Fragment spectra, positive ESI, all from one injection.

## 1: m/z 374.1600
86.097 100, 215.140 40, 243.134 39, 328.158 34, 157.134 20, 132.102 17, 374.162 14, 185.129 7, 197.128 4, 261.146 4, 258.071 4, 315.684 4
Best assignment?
Ranked ion formulas (unconfirmed): C18H26ClN3NaO2+ 0.11. By mass alone: 157.134 C8H17N2O+, 132.102 C6H14NO2+, 86.097 C5H12N+. Often a marker: 86.097 (leucine or isoleucine immonium); isomers are possible. Eluted at 2.8 min.

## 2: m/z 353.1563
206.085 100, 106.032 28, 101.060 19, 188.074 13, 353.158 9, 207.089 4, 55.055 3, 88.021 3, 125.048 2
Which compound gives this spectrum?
Ranked ion formulas (unconfirmed): C14H29N2O4S2+ 0.12. By mass alone: 101.060 C5H9O2+. Eluted at 2.3 min.

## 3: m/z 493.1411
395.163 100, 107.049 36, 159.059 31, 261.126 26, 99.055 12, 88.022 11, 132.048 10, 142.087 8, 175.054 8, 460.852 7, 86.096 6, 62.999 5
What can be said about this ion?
Likely formula C19H29N2O9PS ([M+H]+, ion C19H30N2O9PS+). Estimated probability 0.88. Eluted at 2.8 min.
Structure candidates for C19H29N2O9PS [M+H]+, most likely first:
CC(C)(COP(=O)(O)O)C(O)C(=O)NCCC(=O)NCCSC(=O)Cc1ccc(O)cc1 (in silico) (0.19)
other (0.81)
Peak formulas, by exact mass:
86.096 C5H12N+
88.022 C3H6NS+
99.055 C4H7N2O+
107.049 C7H7O+
132.048 C5H10NOS+
142.087 C7H12NO2+
159.059 C6H11N2OS+
395.163 C19H27N2O5S+

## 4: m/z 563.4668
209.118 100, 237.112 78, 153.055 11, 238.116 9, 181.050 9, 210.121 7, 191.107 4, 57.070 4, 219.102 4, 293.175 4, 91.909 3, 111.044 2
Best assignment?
Ion formula C35H63O5+; adduct and structure open. This scan alone may not settle the call. Estimated probability 0.96. Eluted at 10.4 min.
Peak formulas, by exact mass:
57.070 C4H9+
153.055 C8H9O3+
181.050 C9H9O4+
191.107 C12H15O2+
209.118 C12H17O3+
219.102 C13H15O3+
237.112 C13H17O4+

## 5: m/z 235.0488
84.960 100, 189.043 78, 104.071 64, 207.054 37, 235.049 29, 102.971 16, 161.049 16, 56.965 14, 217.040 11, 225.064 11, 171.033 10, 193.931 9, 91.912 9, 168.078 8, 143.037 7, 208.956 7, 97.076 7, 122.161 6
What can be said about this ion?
Reads as calcium adduct ion (CaC7H15O6+). Estimated probability 0.77. Eluted at 2.0 min.

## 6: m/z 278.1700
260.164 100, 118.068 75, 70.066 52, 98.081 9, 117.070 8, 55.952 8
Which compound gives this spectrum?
By mass alone: 117.070 C9H9+, 70.066 C4H8N+. Often a marker: 70.066 (proline immonium); isomers are possible. Eluted at 2.1 min.

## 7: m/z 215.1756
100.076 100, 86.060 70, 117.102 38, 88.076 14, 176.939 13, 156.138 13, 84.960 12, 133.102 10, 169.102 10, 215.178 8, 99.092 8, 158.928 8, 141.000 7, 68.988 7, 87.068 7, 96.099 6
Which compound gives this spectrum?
Likely formula C11H22N2O2 ([M+H]+, ion C11H23N2O2+). Estimated probability 0.87. Eluted at 3.0 min.
Structure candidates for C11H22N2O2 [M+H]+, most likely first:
N-[4-(methylamino)-4-oxobutyl]hexanamide, CCCCCC(=O)NCCCC(=O)NC (0.29)
CCCCCC(=O)NCCCNC(C)=O (in silico) (0.04)
other (0.67)
Peak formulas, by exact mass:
86.060 C4H8NO+
88.076 C4H10NO+
99.092 C5H11N2+
100.076 C5H10NO+
117.102 C5H13N2O+
133.102 C10H13+
156.138 C9H18NO+
215.178 C11H23N2O2+ precursor

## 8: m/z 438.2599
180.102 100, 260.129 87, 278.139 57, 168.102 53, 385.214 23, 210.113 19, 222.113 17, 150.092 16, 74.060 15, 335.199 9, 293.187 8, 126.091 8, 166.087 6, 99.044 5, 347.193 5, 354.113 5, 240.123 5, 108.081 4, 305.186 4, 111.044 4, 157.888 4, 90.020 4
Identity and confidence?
Tentative composition C22H36N3O6+. Estimated probability 0.70. Eluted at 3.1 min.
Peak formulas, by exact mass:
74.060 C3H8NO+
99.044 C5H7O2+
108.081 C7H10N+
111.044 C6H7O2+
126.091 C7H12NO+
150.092 C9H12NO+
166.087 C9H12NO2+
168.102 C9H14NO2+
180.102 C10H14NO2+
210.113 C11H16NO3+
222.113 C12H16NO3+
240.123 C12H18NO4+
260.129 C15H18NO3+
278.139 C15H20NO4+
293.187 C16H25N2O3+
305.186 C17H25N2O3+
385.214 C22H29N2O4+

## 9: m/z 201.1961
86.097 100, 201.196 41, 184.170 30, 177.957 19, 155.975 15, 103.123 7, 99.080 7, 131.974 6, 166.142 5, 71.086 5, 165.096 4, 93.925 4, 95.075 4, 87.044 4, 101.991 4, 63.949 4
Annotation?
Likely formula C11H24N2O ([M+H]+, ion C11H25N2O+). This scan alone may not settle the call. Estimated probability 0.91. Eluted at 2.3 min.
Peak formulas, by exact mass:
71.086 C5H11+
86.097 C5H12N+
99.080 C6H11O+
103.123 C5H15N2+
184.170 C11H22NO+
201.196 C11H25N2O+ precursor

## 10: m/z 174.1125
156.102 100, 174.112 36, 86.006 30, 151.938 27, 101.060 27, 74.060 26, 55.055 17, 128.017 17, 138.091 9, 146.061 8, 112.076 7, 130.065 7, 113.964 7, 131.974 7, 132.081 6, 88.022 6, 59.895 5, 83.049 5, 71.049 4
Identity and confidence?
Tentatively swainsonine, OC1CN2CCCC(O)C2C1O or a related isomer (C8H15NO3, [M+H]+). Estimated probability 0.55. Eluted at 1.1 min.
Structure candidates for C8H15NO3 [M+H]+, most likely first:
swainsonine, OC1CN2CCCC(O)C2C1O (0.33)
1,2,3,5,6,7,8,8a-octahydroindolizine-1,7,8-triol, OC1CCN2CCC(O)C2C1O (0.05)
other (0.62)
Peak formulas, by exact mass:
55.055 C4H7+
71.049 C4H7O+
74.060 C3H8NO+
83.049 C5H7O+
101.060 C5H9O2+
112.076 C6H10NO+
138.091 C8H12NO+
156.102 C8H14NO2+
174.112 C8H16NO3+ precursor

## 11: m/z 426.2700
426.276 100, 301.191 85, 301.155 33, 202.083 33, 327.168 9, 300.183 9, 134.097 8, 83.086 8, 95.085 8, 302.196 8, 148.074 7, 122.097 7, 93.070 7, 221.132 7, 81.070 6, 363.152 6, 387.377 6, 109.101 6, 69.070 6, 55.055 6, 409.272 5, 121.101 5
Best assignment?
By mass alone: 134.097 C9H12N+, 122.097 C8H12N+, 121.101 C9H13+, 109.101 C8H13+, 95.085 C7H11+, 93.070 C7H9+, 83.086 C6H11+, 81.070 C6H9+, 69.070 C5H9+, 55.055 C4H7+. Eluted at 4.1 min.

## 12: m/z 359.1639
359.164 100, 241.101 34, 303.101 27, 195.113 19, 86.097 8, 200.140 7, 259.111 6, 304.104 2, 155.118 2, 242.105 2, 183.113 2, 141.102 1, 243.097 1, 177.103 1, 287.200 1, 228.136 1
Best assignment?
Ranked ion formulas (unconfirmed): C16H27N2O5S+ 0.18. Neutral losses: C4H8 to 303.101. By mass alone: 155.118 C8H15N2O+, 86.097 C5H12N+. Often a marker: 86.097 (leucine or isoleucine immonium); isomers are possible. Eluted at 2.6 min.

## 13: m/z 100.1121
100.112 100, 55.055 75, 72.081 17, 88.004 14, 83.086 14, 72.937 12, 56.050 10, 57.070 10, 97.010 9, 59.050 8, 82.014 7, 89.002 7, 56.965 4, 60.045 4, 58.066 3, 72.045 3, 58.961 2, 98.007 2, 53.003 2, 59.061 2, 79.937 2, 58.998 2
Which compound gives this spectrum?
Tentatively Cyclohexylamine, NC1CCCCC1 (C6H13N, [M+H]+). Class: Organonitrogen compounds. Estimated probability 0.55. Eluted at 0.7 min.
Structure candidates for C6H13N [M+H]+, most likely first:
Cyclohexylamine, NC1CCCCC1 (0.55)
other (0.45)
Peak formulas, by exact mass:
55.055 C4H7+
56.050 C3H6N+
57.070 C4H9+
72.081 C4H10N+
83.086 C6H11+
100.112 C6H14N+ precursor

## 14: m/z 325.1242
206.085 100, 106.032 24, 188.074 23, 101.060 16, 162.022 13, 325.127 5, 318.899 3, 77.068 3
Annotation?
Ranked ion formulas (unconfirmed): C12H25N2O4S2+ 0.18. By mass alone: 101.060 C5H9O2+. Eluted at 0.6 min.

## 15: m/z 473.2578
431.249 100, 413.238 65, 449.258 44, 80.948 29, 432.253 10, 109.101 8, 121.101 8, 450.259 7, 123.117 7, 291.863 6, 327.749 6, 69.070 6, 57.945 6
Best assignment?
Ranked ion formulas (unconfirmed): C24H43O5P2+ 0.21. Neutral losses: C2H2O to 431.249, C2H4O2 to 413.238. By mass alone: 123.117 C9H15+, 121.101 C9H13+, 109.101 C8H13+, 69.070 C5H9+. Eluted at 5.9 min.

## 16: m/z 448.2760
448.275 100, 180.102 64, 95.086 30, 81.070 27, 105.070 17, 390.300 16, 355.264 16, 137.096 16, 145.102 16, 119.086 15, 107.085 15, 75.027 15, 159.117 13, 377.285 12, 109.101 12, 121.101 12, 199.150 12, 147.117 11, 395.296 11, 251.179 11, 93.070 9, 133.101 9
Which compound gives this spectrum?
By mass alone: 159.117 C12H15+, 147.117 C11H15+, 145.102 C11H13+, 137.096 C9H13O+, 121.101 C9H13+, 119.086 C9H11+, 109.101 C8H13+, 107.085 C8H11+, 105.070 C8H9+, 95.086 C7H11+, 93.070 C7H9+, 81.070 C6H9+. Eluted at 4.2 min.

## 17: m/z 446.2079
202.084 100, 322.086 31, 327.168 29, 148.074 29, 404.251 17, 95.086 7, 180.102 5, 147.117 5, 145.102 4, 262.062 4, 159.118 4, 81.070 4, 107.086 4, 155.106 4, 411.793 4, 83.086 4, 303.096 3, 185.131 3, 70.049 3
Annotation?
By mass alone: 147.117 C11H15+, 95.086 C7H11+. Eluted at 3.9 min.

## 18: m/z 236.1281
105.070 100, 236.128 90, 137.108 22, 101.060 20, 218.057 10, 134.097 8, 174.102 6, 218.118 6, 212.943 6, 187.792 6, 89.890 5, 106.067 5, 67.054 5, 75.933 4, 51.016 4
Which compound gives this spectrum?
Ion formula C13H18NO3+; adduct and structure open. This scan alone may not settle the call. Estimated probability 0.96. Eluted at 0.8 min.
Peak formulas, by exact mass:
67.054 C5H7+
101.060 C5H9O2+
105.070 C8H9+
134.097 C9H12N+
218.118 C13H16NO2+
236.128 C13H18NO3+ precursor

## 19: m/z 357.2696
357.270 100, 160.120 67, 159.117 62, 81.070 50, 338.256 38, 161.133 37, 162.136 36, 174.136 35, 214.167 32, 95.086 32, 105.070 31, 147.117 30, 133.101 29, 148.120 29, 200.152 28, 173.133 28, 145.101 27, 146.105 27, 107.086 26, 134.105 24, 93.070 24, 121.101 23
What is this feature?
By mass alone: 147.117 C11H15+, 145.101 C11H13+, 133.101 C10H13+, 121.101 C9H13+, 107.086 C8H11+, 105.070 C8H9+, 95.086 C7H11+, 93.070 C7H9+, 81.070 C6H9+. Eluted at 4.5 min.

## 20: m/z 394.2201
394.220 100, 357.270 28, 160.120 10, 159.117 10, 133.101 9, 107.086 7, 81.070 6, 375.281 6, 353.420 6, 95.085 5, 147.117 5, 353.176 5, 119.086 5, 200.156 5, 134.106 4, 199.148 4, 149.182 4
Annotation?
By mass alone: 159.117 C12H15+, 147.117 C11H15+, 133.101 C10H13+, 119.086 C9H11+, 95.085 C7H11+, 81.070 C6H9+. Eluted at 4.7 min.

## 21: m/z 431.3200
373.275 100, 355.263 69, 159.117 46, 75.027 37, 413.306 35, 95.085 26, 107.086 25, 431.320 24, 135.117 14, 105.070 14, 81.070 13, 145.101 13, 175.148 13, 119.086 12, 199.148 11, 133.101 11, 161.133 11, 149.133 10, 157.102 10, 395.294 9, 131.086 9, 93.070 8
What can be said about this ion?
By mass alone: 159.117 C12H15+, 157.102 C12H13+, 149.133 C11H17+, 145.101 C11H13+, 135.117 C10H15+, 133.101 C10H13+, 131.086 C10H11+, 119.086 C9H11+, 107.086 C8H11+, 105.070 C8H9+, 95.085 C7H11+, 93.070 C7H9+, 81.070 C6H9+. Eluted at 5.3 min.

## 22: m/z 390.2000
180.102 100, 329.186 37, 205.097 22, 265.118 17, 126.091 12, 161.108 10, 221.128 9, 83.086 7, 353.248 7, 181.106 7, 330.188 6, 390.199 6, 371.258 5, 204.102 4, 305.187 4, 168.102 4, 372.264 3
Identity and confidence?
By mass alone: 161.108 C10H13N2+, 126.091 C7H12NO+, 83.086 C6H11+. Eluted at 3.7 min.

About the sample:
Organism or sample type: Rattus norvegicus
MS platform: Q Exactive
Preparation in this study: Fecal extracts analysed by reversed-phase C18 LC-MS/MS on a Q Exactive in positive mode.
Treatment: control diet
Material: feces
Setting: chronic disruption of rhythms
Study: ONR Primary - Rat - fecal
